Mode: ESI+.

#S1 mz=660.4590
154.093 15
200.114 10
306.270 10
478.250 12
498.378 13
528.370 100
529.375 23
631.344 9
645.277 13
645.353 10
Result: Ranked ion formulas (unconfirmed): C35H67NO8P+ 0.09. Eluted at 5.4 min.

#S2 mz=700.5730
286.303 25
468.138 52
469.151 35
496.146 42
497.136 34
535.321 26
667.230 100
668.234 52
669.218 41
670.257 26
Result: Ion formula probably C40H78NO8+. Much of the strong signal is not assigned to this ion. Eluted at 5.4 min.

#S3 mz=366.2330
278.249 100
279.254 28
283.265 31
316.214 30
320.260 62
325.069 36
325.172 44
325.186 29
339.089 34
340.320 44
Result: Unknown. Eluted at 5.5 min.

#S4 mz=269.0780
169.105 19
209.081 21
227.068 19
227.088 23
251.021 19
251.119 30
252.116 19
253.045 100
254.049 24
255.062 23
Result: Neutral losses: C2H2O to 227.068. Ranked ion formulas (unconfirmed): C11H13N2O6+ 0.13. Eluted at 5.6 min.

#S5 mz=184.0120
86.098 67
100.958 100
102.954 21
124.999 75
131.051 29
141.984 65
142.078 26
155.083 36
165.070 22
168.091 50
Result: Likely inorganic or metal-containing ion. This scan alone may not settle the call. Eluted at 5.7 min.

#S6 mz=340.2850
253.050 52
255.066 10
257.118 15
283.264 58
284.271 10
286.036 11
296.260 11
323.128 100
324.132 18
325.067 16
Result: Ion formula probably C20H38NO3+. Much of the strong signal is not assigned to this ion. Eluted at 5.7 min.

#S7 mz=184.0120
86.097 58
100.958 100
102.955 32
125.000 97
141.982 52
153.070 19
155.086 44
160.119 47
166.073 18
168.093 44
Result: Likely inorganic or metal-containing ion. This scan alone may not settle the call. Eluted at 5.7 min.

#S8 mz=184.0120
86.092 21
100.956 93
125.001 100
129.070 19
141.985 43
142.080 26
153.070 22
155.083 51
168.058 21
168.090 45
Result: Likely inorganic or metal-containing ion. This scan alone may not settle the call. Eluted at 5.7 min.

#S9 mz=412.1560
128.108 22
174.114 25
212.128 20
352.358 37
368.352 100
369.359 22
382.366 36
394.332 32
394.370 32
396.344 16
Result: Low-mass fragments fit 174.114 C8H16NO3+, 128.108 C7H14NO+. Eluted at 5.7 min.

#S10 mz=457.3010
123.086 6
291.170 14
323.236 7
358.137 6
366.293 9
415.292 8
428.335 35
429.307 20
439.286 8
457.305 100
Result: Neutral losses: CO to 429.307, C2H2O to 415.292. Eluted at 5.8 min.

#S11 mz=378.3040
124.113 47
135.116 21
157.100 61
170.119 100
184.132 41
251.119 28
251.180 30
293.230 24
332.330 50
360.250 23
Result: Low-mass fragments fit 170.119 C9H16NO2+. Eluted at 5.9 min.

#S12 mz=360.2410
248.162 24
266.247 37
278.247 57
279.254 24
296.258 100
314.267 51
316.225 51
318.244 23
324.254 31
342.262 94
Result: No confident match or formula. Eluted at 6.0 min.

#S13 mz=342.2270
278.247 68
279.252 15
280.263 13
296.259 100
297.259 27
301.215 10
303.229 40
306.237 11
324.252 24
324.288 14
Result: Not annotated. Eluted at 6.0 min.

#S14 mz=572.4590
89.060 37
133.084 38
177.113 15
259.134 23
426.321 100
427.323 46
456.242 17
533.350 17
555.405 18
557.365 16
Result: Low-mass fragments fit 89.060 C4H9O2+. Commonly read as 89.060 (polyethylene glycol unit), though other structures fit. Eluted at 6.1 min.

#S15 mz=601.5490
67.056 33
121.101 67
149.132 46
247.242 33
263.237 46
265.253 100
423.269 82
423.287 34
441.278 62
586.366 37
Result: Low-mass fragments fit 121.101 C9H13+. Eluted at 6.1 min.

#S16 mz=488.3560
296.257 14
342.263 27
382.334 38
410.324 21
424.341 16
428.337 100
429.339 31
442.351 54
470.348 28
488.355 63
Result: Neutral losses: CH2O2 to 442.351, CH2O2 + H2O to 424.341. Ranked ion formulas (unconfirmed): C24H51NNaO7+ 0.54. Top candidate: [M+Na]+ of C24H51NO7. Under C24H51NNaO7+: main product ions: 470.348 C24H49NNaO6+, 442.351 C23H49NNaO5+, 424.341 C23H47NNaO4+, 410.324 C22H45NNaO4+, 382.334 C23H44NO3+, 342.263 C17H37NNaO4+, 296.257 C16H35NNaO2+. Eluted at 6.1 min.

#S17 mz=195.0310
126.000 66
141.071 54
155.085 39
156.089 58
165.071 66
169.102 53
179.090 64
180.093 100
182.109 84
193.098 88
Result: Unassigned. Eluted at 6.1 min.

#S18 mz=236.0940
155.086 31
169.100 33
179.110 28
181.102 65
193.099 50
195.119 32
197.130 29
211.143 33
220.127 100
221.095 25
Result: Low-mass fragments fit 155.086 C12H11+. Eluted at 6.2 min.

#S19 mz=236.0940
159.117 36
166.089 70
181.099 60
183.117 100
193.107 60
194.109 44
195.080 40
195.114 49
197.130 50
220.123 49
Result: Low-mass fragments fit 159.117 C12H15+. Eluted at 6.2 min.

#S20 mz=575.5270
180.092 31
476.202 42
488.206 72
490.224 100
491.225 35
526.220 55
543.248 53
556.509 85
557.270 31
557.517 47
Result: Neutral losses: H2O to 557.517. Eluted at 6.2 min.

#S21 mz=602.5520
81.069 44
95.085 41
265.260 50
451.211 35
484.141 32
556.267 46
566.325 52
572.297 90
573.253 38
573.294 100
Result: Low-mass fragments fit 81.069 C6H9+. Eluted at 6.2 min.

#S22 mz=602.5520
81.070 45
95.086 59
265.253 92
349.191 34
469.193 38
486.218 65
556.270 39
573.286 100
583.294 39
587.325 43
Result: Low-mass fragments fit 95.086 C7H11+, 81.070 C6H9+. Eluted at 6.3 min.

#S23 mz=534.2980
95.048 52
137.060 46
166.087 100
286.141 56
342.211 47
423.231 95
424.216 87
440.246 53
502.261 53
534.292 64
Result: Low-mass fragments fit 166.087 C9H12NO2+, 137.060 C8H9O2+. Ranked ion formulas (unconfirmed): C31H40N3O5+ 0.19. Eluted at 6.3 min.

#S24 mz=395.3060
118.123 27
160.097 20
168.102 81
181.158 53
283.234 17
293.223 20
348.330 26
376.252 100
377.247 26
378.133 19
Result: Low-mass fragments fit 118.123 C6H16NO+. Eluted at 6.3 min.

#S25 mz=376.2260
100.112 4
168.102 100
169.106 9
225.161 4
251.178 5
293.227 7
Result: Ranked ion formulas (unconfirmed): C18H35NO5P+ 0.39. Eluted at 6.4 min.

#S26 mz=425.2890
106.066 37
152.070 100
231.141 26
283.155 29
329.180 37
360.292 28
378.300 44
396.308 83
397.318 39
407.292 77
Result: Low-mass fragments fit 106.066 C7H8N+. Eluted at 6.4 min.

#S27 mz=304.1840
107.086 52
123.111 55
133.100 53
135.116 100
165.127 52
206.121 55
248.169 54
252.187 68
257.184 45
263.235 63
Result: Low-mass fragments fit 135.116 C10H15+, 107.086 C8H11+. Eluted at 6.4 min.

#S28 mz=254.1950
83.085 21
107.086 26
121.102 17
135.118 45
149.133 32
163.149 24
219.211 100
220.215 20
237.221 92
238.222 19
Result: Low-mass fragments fit 163.149 C12H19+, 149.133 C11H17+, 121.102 C9H13+, 107.086 C8H11+, 83.085 C6H11+. Eluted at 6.4 min.

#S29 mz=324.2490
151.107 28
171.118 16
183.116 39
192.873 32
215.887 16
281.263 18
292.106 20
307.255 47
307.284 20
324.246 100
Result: No annotation. Eluted at 6.4 min.

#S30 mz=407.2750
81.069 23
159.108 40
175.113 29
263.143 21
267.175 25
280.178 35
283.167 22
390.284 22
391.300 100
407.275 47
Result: Low-mass fragments fit 81.069 C6H9+. Eluted at 6.5 min.

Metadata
Source: Lecanicillium psalliotae
Acquired on: Xevo TQ MS
Strain: H35
Medium: brown rice
Dataset: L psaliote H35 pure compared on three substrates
